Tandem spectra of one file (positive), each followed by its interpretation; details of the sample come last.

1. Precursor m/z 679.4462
511.2595 100 C30H40O5P+
567.3217 48 C34H48O5P+
455.1966 43 C26H32O5P+
184.0727 10
623.3802 8 C38H56O5P+ loss of C4H8
399.1347 5 C22H24O5P+
459.2645 3
Interpretation: Ion C42H64O5P+, likely [M+H]+ of C42H63O5P; structure open. Likely class: Organic phosphoric acids and derivatives. (p = 0.81). tR 56.7 min.

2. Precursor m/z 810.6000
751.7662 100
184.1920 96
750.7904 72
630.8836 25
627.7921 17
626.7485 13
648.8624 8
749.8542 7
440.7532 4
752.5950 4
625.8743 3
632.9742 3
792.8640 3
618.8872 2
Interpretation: Tentative composition C46H85NO8P+. Much of the strong signal is not assigned to this ion. tR 57.3 min.

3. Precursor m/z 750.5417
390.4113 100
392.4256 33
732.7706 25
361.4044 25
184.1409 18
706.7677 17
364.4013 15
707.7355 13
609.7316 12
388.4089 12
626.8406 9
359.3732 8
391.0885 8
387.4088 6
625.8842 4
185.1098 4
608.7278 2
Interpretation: A weak lead: PE 38:4, C43H78NO8P, [M+H-H2O]+. tR 57.5 min.

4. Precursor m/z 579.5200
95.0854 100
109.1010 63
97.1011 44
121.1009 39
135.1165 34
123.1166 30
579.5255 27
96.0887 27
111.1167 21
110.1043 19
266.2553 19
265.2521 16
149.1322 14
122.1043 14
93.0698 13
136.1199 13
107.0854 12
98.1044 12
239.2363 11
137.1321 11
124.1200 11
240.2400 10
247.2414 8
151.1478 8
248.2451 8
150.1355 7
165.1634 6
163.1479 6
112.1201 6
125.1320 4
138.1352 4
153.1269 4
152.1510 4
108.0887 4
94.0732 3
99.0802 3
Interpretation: Low-mass fragments fit 165.1634 C12H21+, 163.1479 C12H19+, 151.1478 C11H19+, 149.1322 C11H17+, 137.1321 C10H17+, 135.1165 C10H15+, 123.1166 C9H15+, 121.1009 C9H13+, 111.1167 C8H15+, 109.1010 C8H13+, 107.0854 C8H11+, 97.1011 C7H13+, 95.0854 C7H11+, 93.0698 C7H9+. Formula: undetermined. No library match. tR 56.9 min.

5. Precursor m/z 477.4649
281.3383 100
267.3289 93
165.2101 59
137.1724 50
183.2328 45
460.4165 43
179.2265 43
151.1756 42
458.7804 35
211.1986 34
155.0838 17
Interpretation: Composition C32H61O2+; not identified further. A better scan would help confirm this. Much of the strong signal is not assigned to this ion. tR 57.6 min.

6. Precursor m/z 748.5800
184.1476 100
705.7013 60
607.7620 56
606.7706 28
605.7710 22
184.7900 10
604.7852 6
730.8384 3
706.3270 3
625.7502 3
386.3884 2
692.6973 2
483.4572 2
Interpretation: Tentative composition C41H83NO8P+. A better scan would help confirm this. Much of the strong signal is not assigned to this ion. tR 57.4 min.

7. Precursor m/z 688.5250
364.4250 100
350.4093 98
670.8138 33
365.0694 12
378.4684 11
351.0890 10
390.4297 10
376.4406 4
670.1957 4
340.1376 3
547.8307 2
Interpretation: Composition C38H75NO7P+; not identified further. A better scan would help confirm this. Much of the strong signal is not assigned to this ion. tR 57.1 min.

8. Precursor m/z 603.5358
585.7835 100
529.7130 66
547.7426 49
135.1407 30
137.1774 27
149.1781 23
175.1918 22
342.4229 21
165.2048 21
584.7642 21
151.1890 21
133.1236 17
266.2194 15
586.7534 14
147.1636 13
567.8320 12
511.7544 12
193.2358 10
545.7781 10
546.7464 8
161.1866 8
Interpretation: Composition C39H71O4+; not identified further. A better scan would help confirm this. tR 58.0 min.

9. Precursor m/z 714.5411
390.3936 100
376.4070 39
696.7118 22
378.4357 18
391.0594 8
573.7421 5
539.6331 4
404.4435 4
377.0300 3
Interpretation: Composition C40H77NO7P+; not identified further. A better scan would help confirm this. Much of the strong signal is not assigned to this ion. tR 57.5 min.

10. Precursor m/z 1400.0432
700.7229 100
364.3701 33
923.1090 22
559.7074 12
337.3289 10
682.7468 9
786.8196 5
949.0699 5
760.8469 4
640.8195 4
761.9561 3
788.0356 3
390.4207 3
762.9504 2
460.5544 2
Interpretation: Tentative composition C78H149N2O14P2+. Another ion of the same compound would help confirm this. Much of the strong signal is not assigned to this ion. tR 56.7 min.

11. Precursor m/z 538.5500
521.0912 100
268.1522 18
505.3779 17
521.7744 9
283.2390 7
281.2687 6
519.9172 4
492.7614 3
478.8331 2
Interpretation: Composition C35H72NO2+; not identified further. A better scan would help confirm this. tR 57.8 min.

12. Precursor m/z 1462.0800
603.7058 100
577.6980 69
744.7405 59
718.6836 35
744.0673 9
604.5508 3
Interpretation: Tentative composition C78H156N2NaO16P2+. Another ion of the same compound would help confirm this. Much of the strong signal is not assigned to this ion. tR 57.0 min.

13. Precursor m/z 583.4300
527.3632 100 C33H52O3P+ loss of C4H8
583.4258 50 precursor
471.3011 18 C29H44O3P+
Interpretation: Tentative composition C37H60O3P+. A better scan would help confirm this. (p = 0.66). tR 57.5 min.
Structure candidates for C37H59O3P [M+H]+, most likely first: 0.12 CCCCC(CC)COP1Oc2c(cc(C(C)(C)C)cc2C(C)(C)C)Cc2cc(C(C)(C)C)cc(C(C)(C)C)c2O1; 0.07 CCCCCCCCOP1Oc2c(cc(C(C)(C)C)cc2C(C)(C)C)Cc2cc(C(C)(C)C)cc(C(C)(C)C)c2O1; 0.81 none of these

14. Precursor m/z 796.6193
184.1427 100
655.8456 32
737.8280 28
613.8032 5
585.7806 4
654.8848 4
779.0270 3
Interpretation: Tentative composition C46H87NO7P+. Much of the strong signal is not assigned to this ion. tR 57.6 min.

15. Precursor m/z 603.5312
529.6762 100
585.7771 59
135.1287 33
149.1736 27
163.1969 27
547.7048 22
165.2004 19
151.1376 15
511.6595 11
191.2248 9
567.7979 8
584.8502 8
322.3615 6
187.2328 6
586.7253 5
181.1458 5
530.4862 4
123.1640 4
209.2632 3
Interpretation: Composition C39H71O4+; not identified further. A better scan would help confirm this. tR 56.9 min.

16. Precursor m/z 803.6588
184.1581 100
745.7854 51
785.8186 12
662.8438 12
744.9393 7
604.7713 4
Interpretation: Tentative composition C45H92N2O7P+. A better scan would help confirm this. tR 57.4 min.

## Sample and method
Organism or sample type: Homo sapiens
Acquired on: LTQ Orbitrap Velos
Preparation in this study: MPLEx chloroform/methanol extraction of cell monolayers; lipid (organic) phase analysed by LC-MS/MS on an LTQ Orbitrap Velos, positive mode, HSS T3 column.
Time: 12 h
Method: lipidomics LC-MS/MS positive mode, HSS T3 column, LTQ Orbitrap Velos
Material: primary human airway epithelial cells
Treatment: icMERS-CoV infection
Title: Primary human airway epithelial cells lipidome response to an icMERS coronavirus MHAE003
